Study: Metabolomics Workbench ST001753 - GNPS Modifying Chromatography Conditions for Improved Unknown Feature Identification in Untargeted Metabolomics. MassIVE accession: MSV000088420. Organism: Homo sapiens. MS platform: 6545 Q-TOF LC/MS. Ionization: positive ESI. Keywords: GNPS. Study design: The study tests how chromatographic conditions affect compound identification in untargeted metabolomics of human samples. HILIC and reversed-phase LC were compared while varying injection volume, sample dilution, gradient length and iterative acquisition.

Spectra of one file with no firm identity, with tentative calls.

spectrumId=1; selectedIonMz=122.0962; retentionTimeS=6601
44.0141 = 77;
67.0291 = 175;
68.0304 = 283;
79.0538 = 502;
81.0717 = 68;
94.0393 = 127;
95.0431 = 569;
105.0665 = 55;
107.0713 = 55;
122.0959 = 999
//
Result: Ion formula C8H12N+; adduct and structure open.

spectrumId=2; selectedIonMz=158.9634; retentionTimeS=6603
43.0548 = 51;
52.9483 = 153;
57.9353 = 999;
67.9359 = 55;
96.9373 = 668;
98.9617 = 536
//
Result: Likely inorganic or metal-containing ion. Estimated probability 0.80.

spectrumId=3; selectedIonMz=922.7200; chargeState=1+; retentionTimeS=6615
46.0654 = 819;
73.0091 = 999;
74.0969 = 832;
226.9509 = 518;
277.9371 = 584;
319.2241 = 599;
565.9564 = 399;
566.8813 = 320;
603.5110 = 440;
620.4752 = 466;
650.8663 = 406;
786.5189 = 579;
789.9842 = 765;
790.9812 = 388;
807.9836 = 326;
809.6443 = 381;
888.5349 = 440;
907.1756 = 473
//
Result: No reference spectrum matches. No formula scored well. Small ions: 46.0654 C2H8N+.

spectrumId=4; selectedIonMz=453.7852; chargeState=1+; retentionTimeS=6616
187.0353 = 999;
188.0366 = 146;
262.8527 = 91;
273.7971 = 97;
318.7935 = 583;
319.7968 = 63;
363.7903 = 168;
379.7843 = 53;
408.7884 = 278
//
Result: Likely inorganic or metal-containing ion. Estimated probability 0.80.

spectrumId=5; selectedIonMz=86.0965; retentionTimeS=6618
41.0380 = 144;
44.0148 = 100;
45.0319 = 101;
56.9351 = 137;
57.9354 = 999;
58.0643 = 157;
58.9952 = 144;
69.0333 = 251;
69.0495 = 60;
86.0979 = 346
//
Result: Ion formula C5H12N+; adduct and structure open. A better scan would help confirm this. Much of the strong signal is not assigned to this ion.

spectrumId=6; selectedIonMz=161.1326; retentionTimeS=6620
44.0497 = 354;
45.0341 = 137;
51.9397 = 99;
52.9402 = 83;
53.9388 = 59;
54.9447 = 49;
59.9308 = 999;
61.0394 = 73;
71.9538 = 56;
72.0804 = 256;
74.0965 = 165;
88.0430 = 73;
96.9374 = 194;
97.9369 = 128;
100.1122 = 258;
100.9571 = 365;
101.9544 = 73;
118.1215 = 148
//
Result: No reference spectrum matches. No formula scored well.

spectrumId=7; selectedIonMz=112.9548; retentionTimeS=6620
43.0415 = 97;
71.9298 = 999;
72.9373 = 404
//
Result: Likely inorganic or metal-containing ion. Estimated probability 0.80.

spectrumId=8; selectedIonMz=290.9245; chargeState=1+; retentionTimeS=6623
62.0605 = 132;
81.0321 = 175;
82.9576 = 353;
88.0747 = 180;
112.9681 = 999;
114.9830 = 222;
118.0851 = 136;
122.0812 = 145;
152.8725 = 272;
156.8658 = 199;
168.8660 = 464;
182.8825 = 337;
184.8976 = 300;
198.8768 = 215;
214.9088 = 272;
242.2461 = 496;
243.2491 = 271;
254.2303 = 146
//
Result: Likely inorganic or metal-containing ion. Estimated probability 0.80.

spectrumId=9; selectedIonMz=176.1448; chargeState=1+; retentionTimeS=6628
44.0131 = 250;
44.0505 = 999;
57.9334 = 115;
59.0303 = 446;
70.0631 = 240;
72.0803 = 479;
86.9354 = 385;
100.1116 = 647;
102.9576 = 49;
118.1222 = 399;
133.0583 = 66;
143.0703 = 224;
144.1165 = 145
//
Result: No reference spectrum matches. No formula scored well. Small ions: 100.1116 C6H14N+, 72.0803 C4H10N+.

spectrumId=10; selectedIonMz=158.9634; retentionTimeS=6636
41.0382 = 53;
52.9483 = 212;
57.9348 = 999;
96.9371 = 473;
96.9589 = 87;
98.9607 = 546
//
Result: Likely inorganic or metal-containing ion. Estimated probability 0.80.

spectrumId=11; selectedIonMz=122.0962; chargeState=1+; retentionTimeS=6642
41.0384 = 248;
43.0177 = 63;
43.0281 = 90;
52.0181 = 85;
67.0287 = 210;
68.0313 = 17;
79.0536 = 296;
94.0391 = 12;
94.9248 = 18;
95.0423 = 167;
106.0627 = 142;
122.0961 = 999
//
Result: Ion C8H12N+, likely [M+H]+ of C8H11N; structure open.

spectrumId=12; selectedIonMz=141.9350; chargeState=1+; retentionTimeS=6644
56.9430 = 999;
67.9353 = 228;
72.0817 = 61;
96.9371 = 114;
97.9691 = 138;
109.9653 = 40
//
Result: Likely inorganic or metal-containing ion. Estimated probability 0.80.

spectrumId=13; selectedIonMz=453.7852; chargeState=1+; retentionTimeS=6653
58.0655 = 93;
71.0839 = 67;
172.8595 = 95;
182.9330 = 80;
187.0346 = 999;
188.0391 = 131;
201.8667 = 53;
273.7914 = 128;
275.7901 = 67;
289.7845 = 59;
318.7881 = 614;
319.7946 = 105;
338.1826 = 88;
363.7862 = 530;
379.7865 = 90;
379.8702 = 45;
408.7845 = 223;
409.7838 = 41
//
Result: Likely inorganic or metal-containing ion. Estimated probability 0.80.

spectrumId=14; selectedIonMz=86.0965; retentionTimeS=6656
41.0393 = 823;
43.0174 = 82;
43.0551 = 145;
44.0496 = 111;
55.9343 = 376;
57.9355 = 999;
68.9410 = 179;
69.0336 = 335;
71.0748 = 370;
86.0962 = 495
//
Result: Ion formula C5H12N+; adduct and structure open. A better scan would help confirm this. Much of the strong signal is not assigned to this ion.

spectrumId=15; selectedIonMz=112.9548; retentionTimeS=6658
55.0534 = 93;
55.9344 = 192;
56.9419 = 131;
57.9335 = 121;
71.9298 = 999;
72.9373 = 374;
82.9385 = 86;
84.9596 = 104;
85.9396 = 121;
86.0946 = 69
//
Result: Likely inorganic or metal-containing ion. Estimated probability 0.80.

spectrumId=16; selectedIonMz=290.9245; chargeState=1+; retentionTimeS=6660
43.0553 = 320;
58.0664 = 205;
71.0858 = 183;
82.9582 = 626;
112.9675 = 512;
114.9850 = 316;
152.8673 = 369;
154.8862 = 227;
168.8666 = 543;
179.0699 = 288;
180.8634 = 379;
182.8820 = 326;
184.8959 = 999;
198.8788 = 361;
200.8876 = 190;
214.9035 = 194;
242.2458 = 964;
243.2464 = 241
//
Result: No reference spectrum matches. No formula scored well. Small ions: 71.0858 C5H11+.

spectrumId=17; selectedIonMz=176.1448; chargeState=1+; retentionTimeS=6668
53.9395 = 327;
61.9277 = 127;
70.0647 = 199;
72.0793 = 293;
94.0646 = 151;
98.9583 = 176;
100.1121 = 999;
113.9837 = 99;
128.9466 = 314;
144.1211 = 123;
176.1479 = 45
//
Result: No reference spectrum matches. No formula scored well. Small ions: 100.1121 C6H14N+, 94.0646 C6H8N+, 70.0647 C4H8N+. Commonly read as 70.0647 (proline immonium), though other structures fit.

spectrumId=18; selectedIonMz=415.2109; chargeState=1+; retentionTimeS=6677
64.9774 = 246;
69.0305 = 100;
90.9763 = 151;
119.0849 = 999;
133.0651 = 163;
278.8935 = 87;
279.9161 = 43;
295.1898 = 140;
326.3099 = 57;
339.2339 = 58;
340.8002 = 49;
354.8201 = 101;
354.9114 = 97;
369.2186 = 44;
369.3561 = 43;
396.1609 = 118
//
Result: Ion C24H31O6+, likely [M+H]+ of C24H30O6; structure open. Estimated probability 0.75.
Ranked candidates for C24H30O6 [M+H]+: Eplerenone, COC(=O)C1CC2=CC(=O)CCC2(C)C23OC2CC2(C)C(CCC24CCC(=O)O4)C13: 0.22; not listed: 0.78
Peak assignments: 119.0849 C9H11+; 133.0651 C9H9O+; 295.1898 C17H27O4+ loss of C7H4O2

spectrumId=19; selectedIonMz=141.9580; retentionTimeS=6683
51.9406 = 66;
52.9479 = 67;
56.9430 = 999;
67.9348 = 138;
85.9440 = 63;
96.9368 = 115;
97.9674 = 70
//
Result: Likely inorganic or metal-containing ion. Estimated probability 0.80.

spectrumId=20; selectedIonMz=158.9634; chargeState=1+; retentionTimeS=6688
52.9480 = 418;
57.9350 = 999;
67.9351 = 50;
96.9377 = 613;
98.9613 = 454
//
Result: Likely inorganic or metal-containing ion. Estimated probability 0.80.

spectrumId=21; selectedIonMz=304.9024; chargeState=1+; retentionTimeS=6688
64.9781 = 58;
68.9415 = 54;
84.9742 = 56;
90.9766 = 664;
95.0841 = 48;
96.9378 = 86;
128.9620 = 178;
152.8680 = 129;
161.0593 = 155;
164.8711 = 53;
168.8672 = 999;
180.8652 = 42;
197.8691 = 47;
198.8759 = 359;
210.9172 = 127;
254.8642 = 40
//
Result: Likely inorganic or metal-containing ion. Estimated probability 0.80.

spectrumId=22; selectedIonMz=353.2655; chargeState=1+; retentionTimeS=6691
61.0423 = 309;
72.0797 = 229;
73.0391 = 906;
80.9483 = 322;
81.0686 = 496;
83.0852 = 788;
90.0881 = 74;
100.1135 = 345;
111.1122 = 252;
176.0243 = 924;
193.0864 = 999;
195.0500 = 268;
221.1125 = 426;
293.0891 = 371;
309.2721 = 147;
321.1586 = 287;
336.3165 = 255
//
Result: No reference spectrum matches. No formula scored well. Small ions: 83.0852 C6H11+, 73.0391 C2H5N2O+.

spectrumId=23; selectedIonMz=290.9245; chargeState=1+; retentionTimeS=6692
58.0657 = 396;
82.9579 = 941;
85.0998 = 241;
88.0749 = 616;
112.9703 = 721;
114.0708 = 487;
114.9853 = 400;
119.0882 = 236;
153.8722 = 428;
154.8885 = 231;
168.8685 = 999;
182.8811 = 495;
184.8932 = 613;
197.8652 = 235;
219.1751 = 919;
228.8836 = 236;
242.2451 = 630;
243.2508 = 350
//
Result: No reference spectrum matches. No formula scored well.

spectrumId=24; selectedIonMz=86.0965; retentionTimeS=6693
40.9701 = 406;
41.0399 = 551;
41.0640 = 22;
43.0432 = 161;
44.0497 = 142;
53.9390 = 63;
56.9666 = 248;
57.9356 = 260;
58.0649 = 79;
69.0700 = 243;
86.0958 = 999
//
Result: Ion formula probably C5H12N+. The call may need more than this one scan.

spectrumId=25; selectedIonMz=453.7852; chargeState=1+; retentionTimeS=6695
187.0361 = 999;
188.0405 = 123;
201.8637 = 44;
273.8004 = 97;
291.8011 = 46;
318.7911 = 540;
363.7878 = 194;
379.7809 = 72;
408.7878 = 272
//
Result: Likely inorganic or metal-containing ion. Estimated probability 0.80.
